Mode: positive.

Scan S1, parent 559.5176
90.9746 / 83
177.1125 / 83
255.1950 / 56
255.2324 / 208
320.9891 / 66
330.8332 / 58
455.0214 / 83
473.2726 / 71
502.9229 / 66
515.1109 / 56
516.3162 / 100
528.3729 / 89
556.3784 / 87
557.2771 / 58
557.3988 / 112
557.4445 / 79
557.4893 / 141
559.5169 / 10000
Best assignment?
Ion formula probably C34H68N2NaO2+. Another ion of the same compound would help confirm this. Elutes at 10.4 min.

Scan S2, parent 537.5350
281.2938 / 1635 [C18H37N2+]
282.2798 / 10000 [C18H36NO+]
283.2828 / 2104
299.3039 / 2021
300.3099 / 385
537.5355 / 4124 [precursor]
Best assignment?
[M+H]+ of C34H68N2O2; a weak lead is N-[2-(hexadecanoylamino)ethyl]hexadecanamide, CCCCCCCCCCCCCCCC(=O)NCCNC(=O)CCCCCCCCCCCCCCC or something close to it. Class: Fatty Acyls. Elutes at 10.5 min.
Structure candidates for C34H68N2O2 [M+H]+, most likely first: N-[2-(hexadecanoylamino)ethyl]hexadecanamide, CCCCCCCCCCCCCCCC(=O)NCCNC(=O)CCCCCCCCCCCCCCC, p=68% | not listed, p=32%

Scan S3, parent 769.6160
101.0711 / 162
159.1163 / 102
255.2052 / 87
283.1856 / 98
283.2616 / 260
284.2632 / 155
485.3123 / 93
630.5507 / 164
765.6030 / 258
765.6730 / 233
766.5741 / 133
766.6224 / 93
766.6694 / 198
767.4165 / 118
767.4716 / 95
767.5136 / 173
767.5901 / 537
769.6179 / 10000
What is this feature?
Small ions: 159.1163 C12H15+, 101.0711 C4H9N2O+. Elutes at 10.5 min.

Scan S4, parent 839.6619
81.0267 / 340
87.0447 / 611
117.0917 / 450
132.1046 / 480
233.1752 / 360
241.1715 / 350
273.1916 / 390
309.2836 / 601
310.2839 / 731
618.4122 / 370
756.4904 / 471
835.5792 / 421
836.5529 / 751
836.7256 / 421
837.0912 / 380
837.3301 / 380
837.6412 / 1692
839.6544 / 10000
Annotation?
Small ions: 117.0917 C6H13O2+, 87.0447 C4H7O2+. Elutes at 10.5 min.

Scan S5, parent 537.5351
281.2953 / 2013 [C18H37N2+]
282.2794 / 10000 [C18H36NO+]
283.2831 / 1692
284.2863 / 292
299.3070 / 2043 [C18H39N2O+]
300.3071 / 414
537.5344 / 9106 [precursor]
What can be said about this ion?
[M+H]+ of C34H68N2O2; a weak lead is N-[2-(hexadecanoylamino)ethyl]hexadecanamide, CCCCCCCCCCCCCCCC(=O)NCCNC(=O)CCCCCCCCCCCCCCC or something close to it. Class: Fatty Acyls. Elutes at 10.5 min.
Structure candidates for C34H68N2O2 [M+H]+, most likely first: N-[2-(hexadecanoylamino)ethyl]hexadecanamide, CCCCCCCCCCCCCCCC(=O)NCCNC(=O)CCCCCCCCCCCCCCC, p=68% | not listed, p=32%

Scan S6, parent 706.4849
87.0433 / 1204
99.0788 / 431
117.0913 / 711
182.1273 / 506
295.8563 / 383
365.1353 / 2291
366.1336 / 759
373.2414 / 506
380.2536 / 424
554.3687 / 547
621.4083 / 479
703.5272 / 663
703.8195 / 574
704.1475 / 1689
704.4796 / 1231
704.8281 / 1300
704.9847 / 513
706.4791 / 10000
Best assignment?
Small ions: 117.0913 C6H13O2+, 87.0433 C4H7O2+. Elutes at 10.5 min.

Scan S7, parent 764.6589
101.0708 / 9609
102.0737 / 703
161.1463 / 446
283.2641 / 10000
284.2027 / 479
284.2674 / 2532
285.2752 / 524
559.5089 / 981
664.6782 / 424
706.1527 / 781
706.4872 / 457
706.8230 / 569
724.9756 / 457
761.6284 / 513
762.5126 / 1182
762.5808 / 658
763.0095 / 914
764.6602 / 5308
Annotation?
[M+NH4]+ of C43H86O9; a weak lead is CCCCCCCCCCCCCCCC(=O)OCCOCCOCCOCCOCCOCCOCCOCCCCCCCCCCCCC or something close to it. Elutes at 10.5 min.

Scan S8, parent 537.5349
254.2478 / 324
281.2958 / 1993 [C18H37N2+]
282.2798 / 10000 [C18H36NO+]
283.2821 / 2524
284.2845 / 219
299.3051 / 2805 [C18H39N2O+]
300.3060 / 589
537.5363 / 9688 [precursor]
Annotation?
[M+H]+ of C34H68N2O2; a weak lead is N-[2-(hexadecanoylamino)ethyl]hexadecanamide, CCCCCCCCCCCCCCCC(=O)NCCNC(=O)CCCCCCCCCCCCCCC or something close to it. Class: Fatty Acyls. Elutes at 10.5 min.
Structure candidates for C34H68N2O2 [M+H]+, most likely first: N-[2-(hexadecanoylamino)ethyl]hexadecanamide, CCCCCCCCCCCCCCCC(=O)NCCNC(=O)CCCCCCCCCCCCCCC, p=68% | not listed, p=32%

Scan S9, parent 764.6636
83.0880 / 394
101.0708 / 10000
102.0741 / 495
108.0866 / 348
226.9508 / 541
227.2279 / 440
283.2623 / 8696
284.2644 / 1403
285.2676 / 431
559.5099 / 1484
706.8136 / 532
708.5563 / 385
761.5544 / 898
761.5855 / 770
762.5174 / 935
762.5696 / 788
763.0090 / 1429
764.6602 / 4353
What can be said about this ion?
Ion formula probably C43H90NO9+. Elutes at 10.5 min.

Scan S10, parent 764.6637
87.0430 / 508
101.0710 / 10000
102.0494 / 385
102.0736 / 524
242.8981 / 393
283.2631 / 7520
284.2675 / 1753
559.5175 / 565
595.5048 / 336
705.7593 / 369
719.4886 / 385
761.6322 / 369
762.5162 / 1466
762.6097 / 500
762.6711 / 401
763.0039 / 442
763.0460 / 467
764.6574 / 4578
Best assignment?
Ion formula probably C43H90NO9+. Elutes at 10.5 min.

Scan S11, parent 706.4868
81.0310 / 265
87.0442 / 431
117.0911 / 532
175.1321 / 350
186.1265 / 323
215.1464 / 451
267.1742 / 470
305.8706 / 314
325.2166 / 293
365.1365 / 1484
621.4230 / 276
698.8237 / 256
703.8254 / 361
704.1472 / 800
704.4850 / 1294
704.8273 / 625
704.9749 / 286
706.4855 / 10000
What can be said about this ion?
Small ions: 117.0911 C6H13O2+, 87.0442 C4H7O2+. Elutes at 10.5 min.

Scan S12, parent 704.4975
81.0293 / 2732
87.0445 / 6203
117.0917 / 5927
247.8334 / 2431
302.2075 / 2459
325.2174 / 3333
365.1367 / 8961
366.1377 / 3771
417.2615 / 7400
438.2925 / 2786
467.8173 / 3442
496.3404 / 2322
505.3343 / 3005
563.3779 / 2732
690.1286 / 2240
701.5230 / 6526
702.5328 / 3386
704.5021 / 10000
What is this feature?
Small ions: 117.0917 C6H13O2+, 87.0445 C4H7O2+. Elutes at 10.5 min.

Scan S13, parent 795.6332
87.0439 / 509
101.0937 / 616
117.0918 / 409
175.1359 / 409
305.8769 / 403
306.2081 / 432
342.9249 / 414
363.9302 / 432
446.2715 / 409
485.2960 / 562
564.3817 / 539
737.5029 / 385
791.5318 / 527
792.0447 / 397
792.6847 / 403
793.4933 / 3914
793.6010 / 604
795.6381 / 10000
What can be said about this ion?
Small ions: 117.0918 C6H13O2+, 87.0439 C4H7O2+. Elutes at 10.5 min.

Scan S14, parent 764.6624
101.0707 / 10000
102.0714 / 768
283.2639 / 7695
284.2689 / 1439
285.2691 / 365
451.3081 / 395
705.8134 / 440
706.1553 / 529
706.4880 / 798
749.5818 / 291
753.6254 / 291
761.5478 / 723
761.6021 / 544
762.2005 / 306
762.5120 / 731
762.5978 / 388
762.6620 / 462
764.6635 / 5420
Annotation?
Ion formula probably C43H90NO9+. Elutes at 10.5 min.

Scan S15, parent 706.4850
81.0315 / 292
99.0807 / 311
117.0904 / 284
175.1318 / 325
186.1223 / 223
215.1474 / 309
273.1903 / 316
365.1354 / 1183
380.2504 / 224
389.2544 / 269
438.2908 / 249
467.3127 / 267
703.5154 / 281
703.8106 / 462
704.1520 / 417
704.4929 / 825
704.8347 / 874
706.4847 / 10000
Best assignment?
Small ions: 99.0807 C6H11O+. Elutes at 10.5 min.

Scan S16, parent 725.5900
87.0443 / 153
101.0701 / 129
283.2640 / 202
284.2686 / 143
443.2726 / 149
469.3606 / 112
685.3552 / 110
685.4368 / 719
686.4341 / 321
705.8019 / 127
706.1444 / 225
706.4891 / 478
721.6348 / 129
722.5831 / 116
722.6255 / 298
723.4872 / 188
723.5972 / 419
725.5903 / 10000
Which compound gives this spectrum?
Small ions: 101.0701 C4H9N2O+, 87.0443 C4H7O2+. Elutes at 10.5 min.

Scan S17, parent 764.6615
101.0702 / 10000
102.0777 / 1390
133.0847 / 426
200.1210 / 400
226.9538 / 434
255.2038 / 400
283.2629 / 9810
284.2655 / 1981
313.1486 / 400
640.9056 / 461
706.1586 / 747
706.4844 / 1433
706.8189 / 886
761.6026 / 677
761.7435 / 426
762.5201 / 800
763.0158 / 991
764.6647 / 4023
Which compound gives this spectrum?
Ion formula probably C43H90NO9+. Elutes at 10.6 min.

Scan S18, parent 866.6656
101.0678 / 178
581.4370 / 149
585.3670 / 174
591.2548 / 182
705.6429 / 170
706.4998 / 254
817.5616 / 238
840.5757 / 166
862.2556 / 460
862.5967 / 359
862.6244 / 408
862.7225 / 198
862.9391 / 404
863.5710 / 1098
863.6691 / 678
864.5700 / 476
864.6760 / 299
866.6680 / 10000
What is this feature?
Ion formula probably C48H93NNaO10+. Another ion of the same compound would help confirm this. Elutes at 10.6 min.

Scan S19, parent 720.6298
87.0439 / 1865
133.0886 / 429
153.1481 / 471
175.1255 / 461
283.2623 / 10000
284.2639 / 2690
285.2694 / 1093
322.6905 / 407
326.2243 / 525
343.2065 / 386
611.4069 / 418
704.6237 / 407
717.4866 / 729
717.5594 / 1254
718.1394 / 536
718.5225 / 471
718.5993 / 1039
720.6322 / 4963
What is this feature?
Tentative formulas, best first: C41H87NO6P+, score 0.08. Small ions: 87.0439 C4H7O2+. Elutes at 10.6 min.

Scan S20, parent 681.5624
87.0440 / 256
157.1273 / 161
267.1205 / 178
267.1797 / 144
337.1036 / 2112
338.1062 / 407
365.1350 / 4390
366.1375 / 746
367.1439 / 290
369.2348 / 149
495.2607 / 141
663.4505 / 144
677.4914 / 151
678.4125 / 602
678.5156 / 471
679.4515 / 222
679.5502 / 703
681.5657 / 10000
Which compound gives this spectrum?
Tentative formulas, best first: C39H78NaO7+, score 0.09. Small ions: 87.0440 C4H7O2+. Elutes at 10.6 min.

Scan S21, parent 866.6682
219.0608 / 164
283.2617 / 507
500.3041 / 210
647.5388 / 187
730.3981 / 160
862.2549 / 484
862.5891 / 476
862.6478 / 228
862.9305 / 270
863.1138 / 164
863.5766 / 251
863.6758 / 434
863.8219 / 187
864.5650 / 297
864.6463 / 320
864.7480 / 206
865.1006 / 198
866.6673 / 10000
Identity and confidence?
Ion formula probably C48H93NNaO10+. Another ion of the same compound would help confirm this. Elutes at 10.6 min.

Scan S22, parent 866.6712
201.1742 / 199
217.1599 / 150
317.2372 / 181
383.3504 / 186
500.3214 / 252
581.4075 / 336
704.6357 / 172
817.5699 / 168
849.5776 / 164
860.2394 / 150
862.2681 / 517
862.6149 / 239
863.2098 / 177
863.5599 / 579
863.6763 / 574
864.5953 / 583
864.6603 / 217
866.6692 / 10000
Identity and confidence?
Ion formula probably C48H93NNaO10+. Another ion of the same compound would help confirm this. Elutes at 10.6 min.

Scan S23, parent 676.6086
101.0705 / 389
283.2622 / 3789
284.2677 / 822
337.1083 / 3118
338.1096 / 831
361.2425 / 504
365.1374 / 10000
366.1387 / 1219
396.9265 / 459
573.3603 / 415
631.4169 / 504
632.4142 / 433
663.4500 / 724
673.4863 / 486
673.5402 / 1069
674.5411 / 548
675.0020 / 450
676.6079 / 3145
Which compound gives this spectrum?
Ion formula probably C39H82NO7+. Elutes at 10.6 min.

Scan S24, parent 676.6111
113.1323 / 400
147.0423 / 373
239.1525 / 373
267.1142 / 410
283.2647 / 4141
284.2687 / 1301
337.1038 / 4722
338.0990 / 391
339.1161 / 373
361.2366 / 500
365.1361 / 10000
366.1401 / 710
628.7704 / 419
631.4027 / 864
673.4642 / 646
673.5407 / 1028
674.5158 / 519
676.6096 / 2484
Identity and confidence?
Ion formula probably C39H82NO7+. Elutes at 10.6 min.

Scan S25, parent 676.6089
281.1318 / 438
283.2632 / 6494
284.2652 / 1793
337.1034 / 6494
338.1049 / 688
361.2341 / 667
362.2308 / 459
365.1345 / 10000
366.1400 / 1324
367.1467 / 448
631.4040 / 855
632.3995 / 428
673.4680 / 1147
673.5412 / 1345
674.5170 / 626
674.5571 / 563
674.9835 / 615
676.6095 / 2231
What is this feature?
Ion formula probably C39H82NO7+. Elutes at 10.7 min.

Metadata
Sample origin: Homo sapiens
Acquired on: maXis
Material: feces
Dataset: Danone fermentation study
Tags: fecal, fermentation, fermented foods
